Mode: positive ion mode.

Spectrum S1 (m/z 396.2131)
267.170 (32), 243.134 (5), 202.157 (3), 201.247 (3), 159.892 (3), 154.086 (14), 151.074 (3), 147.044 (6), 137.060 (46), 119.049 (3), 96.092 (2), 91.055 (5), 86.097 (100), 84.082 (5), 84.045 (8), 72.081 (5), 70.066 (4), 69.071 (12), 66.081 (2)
By mass alone: 154.086 C8H12NO2+, 91.055 C7H7+, 86.097 C5H12N+, 84.045 C4H6NO+, 72.081 C4H10N+. No confident formula. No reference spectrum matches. Energy setting: 27.5.

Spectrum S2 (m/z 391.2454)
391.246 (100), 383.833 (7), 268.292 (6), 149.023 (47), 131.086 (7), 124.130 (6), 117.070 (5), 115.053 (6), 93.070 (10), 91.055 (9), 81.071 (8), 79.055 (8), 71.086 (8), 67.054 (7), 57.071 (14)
Ion formula probably C21H36NaO5+. (p = 0.70). Energy setting: 27.5.

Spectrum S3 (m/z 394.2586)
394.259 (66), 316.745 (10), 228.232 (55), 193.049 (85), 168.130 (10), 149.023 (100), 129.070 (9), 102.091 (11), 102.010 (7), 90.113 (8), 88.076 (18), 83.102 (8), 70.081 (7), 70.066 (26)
Ion formula probably C22H36NO5+. (p = 0.58). Energy setting: 27.5.

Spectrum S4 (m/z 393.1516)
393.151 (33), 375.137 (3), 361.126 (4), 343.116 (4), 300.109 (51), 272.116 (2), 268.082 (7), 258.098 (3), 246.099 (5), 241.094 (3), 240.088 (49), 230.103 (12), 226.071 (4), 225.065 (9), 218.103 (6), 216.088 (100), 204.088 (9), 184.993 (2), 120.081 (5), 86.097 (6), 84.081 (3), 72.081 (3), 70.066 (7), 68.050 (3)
[M+H]+ of C16H20N6O6; best candidate, uncertain: COC(=O)NC(C(=O)OC)C(O)Cc1c(C)nc2n(C)c3nc[nH]c3c(=O)n12. (p = 0.65). Energy setting: 27.5.
Candidates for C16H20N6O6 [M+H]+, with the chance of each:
  COC(=O)NC(C(=O)OC)C(O)Cc1c(C)nc2n(C)c3nc[nH]c3c(=O)n12: 65%
  COC(=O)NC(CC(O)c1c(C)nc2n(C)c3nc[nH]c3c(=O)n12)C(=O)OC (in silico): 3%
  none of these: 32%

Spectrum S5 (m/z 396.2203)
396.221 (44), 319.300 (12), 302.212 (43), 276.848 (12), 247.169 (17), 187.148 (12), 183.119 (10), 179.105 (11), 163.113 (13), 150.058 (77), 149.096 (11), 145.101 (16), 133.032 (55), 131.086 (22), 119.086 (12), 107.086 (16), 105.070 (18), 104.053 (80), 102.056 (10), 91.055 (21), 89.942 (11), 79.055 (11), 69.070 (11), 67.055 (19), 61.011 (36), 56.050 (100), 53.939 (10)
Ion C21H34NO4S+, likely [M+H]+ of C21H33NO4S; structure open. (p = 0.84). Energy setting: 27.5.

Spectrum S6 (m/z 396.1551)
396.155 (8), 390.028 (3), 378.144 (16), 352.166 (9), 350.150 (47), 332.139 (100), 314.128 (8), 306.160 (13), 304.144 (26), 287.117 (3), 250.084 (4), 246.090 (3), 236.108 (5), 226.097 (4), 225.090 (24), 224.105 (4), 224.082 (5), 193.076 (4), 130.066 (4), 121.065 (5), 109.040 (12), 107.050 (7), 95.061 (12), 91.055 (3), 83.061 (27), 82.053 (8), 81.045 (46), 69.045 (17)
Mass differences fit H2O to 378.144, CH2O2 to 350.150, CH2O2 + H2O to 332.139. Ion C21H22N3O5+, likely [M+H]+ of C21H21N3O5; structure open. (p = 0.96). Energy setting: 27.5.

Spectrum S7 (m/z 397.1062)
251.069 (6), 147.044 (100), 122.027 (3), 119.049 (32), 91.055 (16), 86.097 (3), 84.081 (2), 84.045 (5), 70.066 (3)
Ion formula probably C17H21N2O7S+. (p = 0.51). Energy setting: 27.5.

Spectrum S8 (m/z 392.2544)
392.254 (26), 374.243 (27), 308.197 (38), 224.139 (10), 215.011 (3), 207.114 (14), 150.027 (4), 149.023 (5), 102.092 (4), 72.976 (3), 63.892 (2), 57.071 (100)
Ion C21H34N3O4+, likely [M+H]+ of C21H33N3O4; structure open. (p = 0.74). Energy setting: 27.5.
Candidates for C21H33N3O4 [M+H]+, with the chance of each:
  CC(C)(C)C(=O)Nc1cc(NC(=O)C(C)(C)C)c(O)c(NC(=O)C(C)(C)C)c1 (in silico): 19%
  none of these: 81%

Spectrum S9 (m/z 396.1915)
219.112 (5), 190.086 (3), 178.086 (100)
Ion C22H26N3O4+, likely [M+H]+ of C22H25N3O4; structure open. (p = 0.84). Energy setting: 27.5.
Candidates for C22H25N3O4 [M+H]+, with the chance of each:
  Spirotryprostatin A, COc1ccc2c(c1)N=C(O)C21CC2C(=O)N3CCCC3C(=O)N2C1C=C(C)C: 12%
  none of these: 88%

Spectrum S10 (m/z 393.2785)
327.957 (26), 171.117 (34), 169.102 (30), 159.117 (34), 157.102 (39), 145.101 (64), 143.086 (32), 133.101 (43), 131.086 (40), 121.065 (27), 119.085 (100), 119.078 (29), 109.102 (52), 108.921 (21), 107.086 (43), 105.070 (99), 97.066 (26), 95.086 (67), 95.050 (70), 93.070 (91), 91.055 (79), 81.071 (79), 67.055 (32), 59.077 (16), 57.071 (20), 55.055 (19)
Ion C27H37O2+, likely [M+H]+ of C27H36O2; structure open. (p = 0.70). Energy setting: 27.5.
Candidates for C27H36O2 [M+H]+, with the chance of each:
  3-hydroxy-10'-apo-alpha-carotenal, CC(C=CC=O)=CC=CC=C(C)C=CC=C(C)C=CC1C(C)=CC(O)CC1(C)C: 37%
  none of these: 63%

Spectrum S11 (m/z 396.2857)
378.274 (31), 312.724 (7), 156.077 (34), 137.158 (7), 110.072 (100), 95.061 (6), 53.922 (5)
Ion C21H38N3O4+, likely [M+H]+ of C21H37N3O4; structure open. (p = 0.90). Energy setting: 27.5.

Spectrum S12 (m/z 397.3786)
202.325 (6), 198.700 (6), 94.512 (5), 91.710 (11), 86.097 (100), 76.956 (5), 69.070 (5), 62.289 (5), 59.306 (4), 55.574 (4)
Composition C24H49N2O2+; not identified further. (p = 0.91). Energy setting: 27.5.

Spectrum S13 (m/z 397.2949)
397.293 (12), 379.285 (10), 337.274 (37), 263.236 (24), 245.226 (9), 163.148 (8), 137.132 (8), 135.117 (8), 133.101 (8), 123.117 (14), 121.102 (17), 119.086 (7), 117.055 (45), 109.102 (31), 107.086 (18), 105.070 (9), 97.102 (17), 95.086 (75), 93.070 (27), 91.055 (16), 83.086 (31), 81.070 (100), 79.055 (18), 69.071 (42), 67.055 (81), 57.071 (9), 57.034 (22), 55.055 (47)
Mass differences fit H2O to 379.285, C2H4O2 to 337.274. Ion formula probably C23H41O5+. Energy setting: 27.5.

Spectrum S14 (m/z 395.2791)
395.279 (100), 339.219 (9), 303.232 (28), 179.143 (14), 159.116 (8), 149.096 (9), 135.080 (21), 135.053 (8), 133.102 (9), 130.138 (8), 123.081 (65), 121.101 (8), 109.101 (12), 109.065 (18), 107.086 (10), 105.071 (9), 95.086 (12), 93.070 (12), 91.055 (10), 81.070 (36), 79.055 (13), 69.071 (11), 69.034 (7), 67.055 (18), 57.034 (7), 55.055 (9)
Ion C23H39O5+, likely [M+H]+ of C23H38O5; structure open. (p = 0.82). Energy setting: 27.5.
Candidates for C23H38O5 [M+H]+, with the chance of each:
  CCCCCc1oc(C=CCCCCCCC(=O)OCC(O)CO)c(C)c1C (in silico): 12%
  none of these: 88%

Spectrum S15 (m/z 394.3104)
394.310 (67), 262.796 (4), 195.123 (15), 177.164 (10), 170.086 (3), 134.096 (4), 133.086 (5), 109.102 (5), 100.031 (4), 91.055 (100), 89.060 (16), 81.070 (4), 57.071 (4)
Ion formula probably C27H40NO+. (p = 0.61). Energy setting: 27.5.

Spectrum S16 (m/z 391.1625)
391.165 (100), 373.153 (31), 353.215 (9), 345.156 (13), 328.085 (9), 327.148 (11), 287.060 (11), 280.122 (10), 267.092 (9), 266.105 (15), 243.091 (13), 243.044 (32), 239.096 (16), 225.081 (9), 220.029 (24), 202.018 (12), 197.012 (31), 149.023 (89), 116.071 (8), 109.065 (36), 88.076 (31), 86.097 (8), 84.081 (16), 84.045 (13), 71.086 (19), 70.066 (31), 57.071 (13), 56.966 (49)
Mass differences fit H2O to 373.153, CH2O2 + H2O to 327.148. Ion formula probably C21H24N2NaO4+. (p = 0.61). Energy setting: 27.5.

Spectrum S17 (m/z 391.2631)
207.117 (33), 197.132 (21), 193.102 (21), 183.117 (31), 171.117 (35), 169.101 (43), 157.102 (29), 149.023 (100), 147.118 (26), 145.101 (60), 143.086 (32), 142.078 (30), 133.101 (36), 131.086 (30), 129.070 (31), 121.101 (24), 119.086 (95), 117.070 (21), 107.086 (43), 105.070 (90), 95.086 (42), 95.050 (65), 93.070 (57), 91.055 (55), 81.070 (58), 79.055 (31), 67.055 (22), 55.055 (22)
By mass alone: 149.023 C8H5O3+, 145.101 C11H13+, 119.086 C9H11+, 105.070 C8H9+, 95.050 C6H7O+, 93.070 C7H9+, 91.055 C7H7+, 81.070 C6H9+. No confident formula. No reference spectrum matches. Energy setting: 27.5.

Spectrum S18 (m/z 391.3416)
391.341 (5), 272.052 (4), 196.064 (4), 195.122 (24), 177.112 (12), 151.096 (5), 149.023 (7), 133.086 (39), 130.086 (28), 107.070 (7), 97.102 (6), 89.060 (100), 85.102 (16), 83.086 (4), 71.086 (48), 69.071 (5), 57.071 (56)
[M+H]+ of C22H46O5; a weak lead is 2-[2-[2-(2-tetradecoxyethoxy)ethoxy]ethoxy]ethanol, CCCCCCCCCCCCCCOCCOCCOCCOCCO or something close to it. Class: Organooxygen compounds. (p = 0.65). Energy setting: 27.5.
Candidates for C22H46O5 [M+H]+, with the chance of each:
  2-[2-[2-(2-tetradecoxyethoxy)ethoxy]ethoxy]ethanol, CCCCCCCCCCCCCCOCCOCCOCCOCCO: 65%
  none of these: 35%

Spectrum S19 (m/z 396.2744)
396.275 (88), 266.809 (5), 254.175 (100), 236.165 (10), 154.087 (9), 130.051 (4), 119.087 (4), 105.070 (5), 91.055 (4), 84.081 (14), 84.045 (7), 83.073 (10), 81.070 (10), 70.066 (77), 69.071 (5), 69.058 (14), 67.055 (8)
Ion formula probably C22H38NO5+. (p = 0.51). Energy setting: 27.5.

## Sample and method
Organism listed for the study: Marchantia polymorpha
Mass spectrometer: Q Exactive
Dataset: Reference metabolome of Marchantia polymorpha, several tissues, redundant spectra removed
